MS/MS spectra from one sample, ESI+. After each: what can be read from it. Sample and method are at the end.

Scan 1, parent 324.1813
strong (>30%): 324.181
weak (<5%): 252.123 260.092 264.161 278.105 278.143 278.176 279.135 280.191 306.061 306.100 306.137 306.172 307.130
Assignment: Best ion formula, uncertain: C17H26NO5+. This scan alone may not settle the call. Elutes at 2.0 min.

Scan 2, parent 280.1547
strong (>30%): 280.155 [C15H22NO4+ (precursor)]
medium (5-30%): 262.105
weak (<5%): 147.092 150.092 [C9H12NO+] 165.102 182.117 [C10H16NO2+] 194.081 [C10H12NO3+] 216.103 [C13H14NO2+] 216.140 220.133 [C13H18NO2+] 234.148 [C14H20NO2+] 244.098 262.145 [C15H20NO3+] 262.181
Assignment: Best ion formula, uncertain: C15H22NO4+. Confidence 0.80. Elutes at 2.1 min.

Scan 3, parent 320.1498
strong (>30%): 320.150 [C17H22NO5+ (precursor)]
medium (5-30%): 104.026 [C7H4O+•] 230.154 [C15H20NO+] 238.123 [C16H16NO+] 258.149 [C16H20NO2+] 284.129 [C17H18NO3+] 302.140
weak (<5%): 164.143 [C11H18N+] 202.122 [C13H16NO+] 240.139 [C16H18NO+] 256.133 [C16H18NO2+] 274.120 [C16H18O4+•] 285.097 302.113
Assignment: C17H22NO5+; most likely C17H21NO5 as [M+H]+. No structure assigned. Confidence 0.96. Elutes at 2.3 min.

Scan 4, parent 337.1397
strong (>30%): 319.129 [C16H19N2O5+] 337.140 [C16H21N2O6+ (precursor)]
medium (5-30%): 301.118 [C16H17N2O4+]
weak (<5%): 246.099 247.109 273.122 [C12H19NO6+•] 275.139 [C15H19N2O3+] 277.119 283.108 [C16H15N2O3+] 291.133 [C15H19N2O4+] 293.151 319.091 319.165 320.115
Assignment: C16H21N2O6+; most likely C16H20N2O6 as [M+H]+. No structure assigned. Confidence 0.77. Elutes at 2.4 min.

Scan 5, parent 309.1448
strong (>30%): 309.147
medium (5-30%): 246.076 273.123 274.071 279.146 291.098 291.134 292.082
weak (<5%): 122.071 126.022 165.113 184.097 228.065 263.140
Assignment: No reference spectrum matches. Formula: undetermined. Neutral losses: H2O to 291.134, 2 H2O to 273.123, CH2O2 to 263.140. Low-mass fragments fit 165.113 C8H13N4+, 122.071 C6H8N3+. Elutes at 2.3 min.

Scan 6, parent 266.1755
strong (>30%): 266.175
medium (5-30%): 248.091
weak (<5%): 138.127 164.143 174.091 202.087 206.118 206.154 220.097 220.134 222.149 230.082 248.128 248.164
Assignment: Best ion formula, uncertain: C15H24NO3+. Elutes at 2.0 min.

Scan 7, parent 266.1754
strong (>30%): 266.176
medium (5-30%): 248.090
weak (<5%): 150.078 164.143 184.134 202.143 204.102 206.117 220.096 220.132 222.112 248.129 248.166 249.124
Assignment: Best ion formula, uncertain: C15H24NO3+. Elutes at 2.3 min.

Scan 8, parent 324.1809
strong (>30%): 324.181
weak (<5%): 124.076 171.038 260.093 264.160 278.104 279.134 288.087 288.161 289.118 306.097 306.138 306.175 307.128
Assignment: Best ion formula, uncertain: C17H26NO5+. This scan alone may not settle the call. Elutes at 2.2 min.

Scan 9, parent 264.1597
strong (>30%): 264.160 [C15H22NO3+ (precursor)]
medium (5-30%): 246.112
weak (<5%): 112.076 [C6H10NO+] 150.128 [C10H16N+] 172.075 174.091 [C11H12NO+] 187.099 200.144 [C14H18N+] 204.139 [C13H18NO+] 218.118 [C13H16NO2+] 218.154 [C14H20NO+] 228.139 [C15H18NO+] 246.075 246.149 [C15H20NO2+]
Assignment: Best ion formula, uncertain: C15H22NO3+. Confidence 0.87. Elutes at 2.3 min.

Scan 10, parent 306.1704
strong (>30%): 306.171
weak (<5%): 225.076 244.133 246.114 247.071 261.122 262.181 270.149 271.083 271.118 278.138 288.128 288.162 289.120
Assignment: Ion formula C17H24NO4+; adduct and structure open. Elutes at 2.1 min.

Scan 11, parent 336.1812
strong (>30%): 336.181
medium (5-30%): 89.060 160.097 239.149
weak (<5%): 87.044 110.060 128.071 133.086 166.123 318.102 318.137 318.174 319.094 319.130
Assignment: Best ion formula, uncertain: C18H26NO5+. This scan alone may not settle the call. Elutes at 2.0 min.

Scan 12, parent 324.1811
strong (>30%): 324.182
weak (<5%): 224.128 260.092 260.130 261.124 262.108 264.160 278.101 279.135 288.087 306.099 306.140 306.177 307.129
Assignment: Best ion formula, uncertain: C17H26NO5+. This scan alone may not settle the call. Elutes at 2.3 min.

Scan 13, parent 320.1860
strong (>30%): 302.139 320.186 [C18H26NO4+ (precursor)]
medium (5-30%): 230.154 [C15H20NO+] 238.123 [C16H16NO+] 256.133 [C16H18NO2+] 258.149 [C16H20NO2+] 284.128
weak (<5%): 104.026 [C7H4O+•] 164.144 [C11H18N+] 202.123 [C13H16NO+] 240.139 [C16H18NO+] 261.086 274.122 303.100
Assignment: Ion formula C18H26NO4+; adduct and structure open. This scan alone may not settle the call. Confidence 0.97. Elutes at 2.3 min.

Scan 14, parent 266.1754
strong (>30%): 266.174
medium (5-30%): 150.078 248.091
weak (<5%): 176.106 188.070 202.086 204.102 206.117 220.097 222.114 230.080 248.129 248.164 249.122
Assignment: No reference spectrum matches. Formula: undetermined. Neutral losses: H2O to 248.164. Elutes at 2.2 min.

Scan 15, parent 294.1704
strong (>30%): 294.171 [C16H24NO4+ (precursor)]
weak (<5%): 216.102 [C13H14NO2+] 216.139 [C14H18NO+] 220.098 230.118 [C14H16NO2+] 232.097 [C13H14NO3+] 234.150 [C14H20NO2+] 248.129 [C14H18NO3+] 248.165 [C15H22NO2+] 258.113 276.086 276.122 276.162 277.119
Assignment: Best ion formula, uncertain: C16H24NO4+. Confidence 0.66. Elutes at 2.4 min.

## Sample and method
Source given for the study: environmental samples
Acquired on: Q Exactive
Preparation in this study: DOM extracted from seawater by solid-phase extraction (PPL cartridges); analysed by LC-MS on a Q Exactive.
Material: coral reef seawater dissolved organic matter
Method: Q Exactive LC-MS
Setting: coral reef
Extract: solid-phase extraction (PPL)
Dataset: DOM - Curacao Coral Reef
MassIVE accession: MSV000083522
